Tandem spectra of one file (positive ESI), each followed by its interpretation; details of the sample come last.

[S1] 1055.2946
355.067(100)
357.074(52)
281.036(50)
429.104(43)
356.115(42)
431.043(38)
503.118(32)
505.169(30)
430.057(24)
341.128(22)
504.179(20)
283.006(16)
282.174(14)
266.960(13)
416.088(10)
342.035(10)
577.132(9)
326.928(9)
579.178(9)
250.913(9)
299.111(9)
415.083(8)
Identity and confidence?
Likely siloxane background ion. This scan alone may not settle the call. tR 25.1 min.

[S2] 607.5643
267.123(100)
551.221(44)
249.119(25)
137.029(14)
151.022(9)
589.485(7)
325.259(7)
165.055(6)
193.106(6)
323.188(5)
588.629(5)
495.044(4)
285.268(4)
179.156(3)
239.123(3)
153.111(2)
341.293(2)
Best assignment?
The ion is C39H75O4+. This scan alone may not settle the call. tR 25.0 min.

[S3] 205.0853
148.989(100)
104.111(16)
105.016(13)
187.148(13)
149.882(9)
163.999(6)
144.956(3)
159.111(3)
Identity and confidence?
Best ion formula, uncertain: C12H13O3+. This scan alone may not settle the call. Some main peaks are unassigned, so the spectrum may be mixed. tR 24.9 min.

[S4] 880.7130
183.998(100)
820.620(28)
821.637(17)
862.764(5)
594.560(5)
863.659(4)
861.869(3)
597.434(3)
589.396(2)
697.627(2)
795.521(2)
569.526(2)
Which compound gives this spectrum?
Best ion formula, uncertain: C52H99NO7P+. This scan alone may not settle the call. tR 24.8 min.

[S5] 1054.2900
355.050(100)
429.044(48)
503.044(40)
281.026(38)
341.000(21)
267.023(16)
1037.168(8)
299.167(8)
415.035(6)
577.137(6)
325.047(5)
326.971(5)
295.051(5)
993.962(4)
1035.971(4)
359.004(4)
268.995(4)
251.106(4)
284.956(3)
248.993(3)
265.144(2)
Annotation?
Likely siloxane background ion. This scan alone may not settle the call. tR 25.1 min.

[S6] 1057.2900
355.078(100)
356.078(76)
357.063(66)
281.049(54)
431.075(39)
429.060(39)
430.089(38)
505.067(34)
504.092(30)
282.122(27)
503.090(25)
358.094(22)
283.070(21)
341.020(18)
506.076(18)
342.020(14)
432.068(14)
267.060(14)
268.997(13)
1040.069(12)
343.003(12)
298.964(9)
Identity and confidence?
Likely siloxane background ion. This scan alone may not settle the call. tR 25.0 min.

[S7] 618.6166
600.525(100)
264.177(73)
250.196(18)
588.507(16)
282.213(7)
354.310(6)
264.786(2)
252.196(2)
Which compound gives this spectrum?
The ion is C41H80NO2+. This scan alone may not settle the call. Some main peaks are unassigned, so the spectrum may be mixed. tR 24.9 min.

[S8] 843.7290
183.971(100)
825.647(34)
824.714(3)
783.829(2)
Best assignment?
Best ion formula, uncertain: C49H100N2O6P+. This scan alone may not settle the call. Some main peaks are unassigned, so the spectrum may be mixed. tR 25.1 min.

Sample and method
Organism: Homo sapiens
Acquired on: LTQ Velos ETD
Clinical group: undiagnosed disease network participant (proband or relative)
Material: blood plasma
Method: LC-MS/MS lipidomics positive mode
Study: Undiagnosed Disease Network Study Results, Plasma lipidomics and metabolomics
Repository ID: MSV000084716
